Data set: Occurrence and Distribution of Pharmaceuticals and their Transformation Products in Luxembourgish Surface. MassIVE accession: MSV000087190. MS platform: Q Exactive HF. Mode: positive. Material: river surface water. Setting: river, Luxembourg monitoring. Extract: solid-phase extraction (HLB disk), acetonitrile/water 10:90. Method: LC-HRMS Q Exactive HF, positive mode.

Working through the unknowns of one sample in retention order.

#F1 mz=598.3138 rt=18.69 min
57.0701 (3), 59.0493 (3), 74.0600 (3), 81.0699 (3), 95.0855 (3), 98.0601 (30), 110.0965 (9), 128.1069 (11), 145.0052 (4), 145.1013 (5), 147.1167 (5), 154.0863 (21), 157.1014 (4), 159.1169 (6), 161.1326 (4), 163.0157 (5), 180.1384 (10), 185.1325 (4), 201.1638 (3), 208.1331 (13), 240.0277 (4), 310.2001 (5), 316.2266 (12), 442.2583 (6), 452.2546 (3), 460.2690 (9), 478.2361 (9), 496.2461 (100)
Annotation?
Ranked ion formulas (unconfirmed): C30H49NO9P+ 0.58. If right, neutral C30H48NO9P, [M+H]+. If C30H49NO9P+: assigned ions: 496.2461 C25H39NO7P+, 478.2361 C25H37NO6P+, 316.2266 C20H30NO2+, 310.2001 C17H28NO4+, 208.1331 C12H18NO2+, 180.1384 C11H18NO+, 163.0157 C5H8O4P+, 161.1326 C12H17+, 159.1169 C12H15+, 154.0863 C8H12NO2+, 147.1167 C11H15+, 145.1013 C11H13+, 128.1069 C7H14NO+, 110.0965 C7H12N+, 98.0601 C5H8NO+. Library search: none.

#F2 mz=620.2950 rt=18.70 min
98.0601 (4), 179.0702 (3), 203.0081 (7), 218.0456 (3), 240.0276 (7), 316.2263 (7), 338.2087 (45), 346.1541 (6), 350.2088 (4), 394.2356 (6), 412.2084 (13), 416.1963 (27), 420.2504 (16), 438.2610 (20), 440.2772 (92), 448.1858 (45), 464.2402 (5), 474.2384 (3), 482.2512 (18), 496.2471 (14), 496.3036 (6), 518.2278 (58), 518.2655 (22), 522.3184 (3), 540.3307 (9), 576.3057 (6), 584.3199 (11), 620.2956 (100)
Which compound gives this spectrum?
Neutral losses: HCl to 584.3199, HPO3 to 540.3307. No formula scored well. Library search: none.

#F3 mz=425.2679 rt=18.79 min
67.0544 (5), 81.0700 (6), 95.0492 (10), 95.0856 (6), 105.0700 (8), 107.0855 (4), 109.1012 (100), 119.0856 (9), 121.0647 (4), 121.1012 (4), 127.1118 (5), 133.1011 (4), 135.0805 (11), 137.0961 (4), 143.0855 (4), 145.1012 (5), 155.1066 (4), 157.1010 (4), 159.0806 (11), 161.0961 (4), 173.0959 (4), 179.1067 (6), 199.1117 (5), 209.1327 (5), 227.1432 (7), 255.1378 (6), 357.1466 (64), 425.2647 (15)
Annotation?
[M+H]+ of C27H36O4; a weak lead is Apo-10a(2)-fucoxanthinal, CC(C=CC=O)=CC=CC=C(C)C=CC=C(C)C(=O)CC12OC1(C)CC(O)CC2(C)C or something close to it. Class: Prenol lipids. Estimated probability 0.50.
Peak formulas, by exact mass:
- 67.0544 C5H7+
- 81.0700 C6H9+
- 95.0492 C6H7O+
- 95.0856 C7H11+
- 105.0700 C8H9+
- 107.0855 C8H11+
- 109.1012 C8H13+
- 119.0856 C9H11+
- 127.1118 C8H15O+
- 133.1011 C10H13+
- 135.0805 C9H11O+
- 137.0961 C9H13O+
- 145.1012 C11H13+
- 155.1066 C9H15O2+
- 159.0806 C11H11O+
- 161.0961 C11H13O+
- 173.0959 C12H13O+
- 179.1067 C11H15O2+
- 199.1117 C14H15O+
- 209.1327 C16H17+
- 227.1432 C16H19O+
- 255.1378 C17H19O2+
- 425.2647 C27H37O4+ precursor
Candidates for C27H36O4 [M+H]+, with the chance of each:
- Apo-10a(2)-fucoxanthinal, CC(C=CC=O)=CC=CC=C(C)C=CC=C(C)C(=O)CC12OC1(C)CC(O)CC2(C)C, p=0.40
- CC(C=CC=O)=CC=CC=C(C)C=CC=C(C)C(=O)CC(=O)C1(C)CC(O)CC1(C)C (in silico), p=0.05
- other, p=0.55
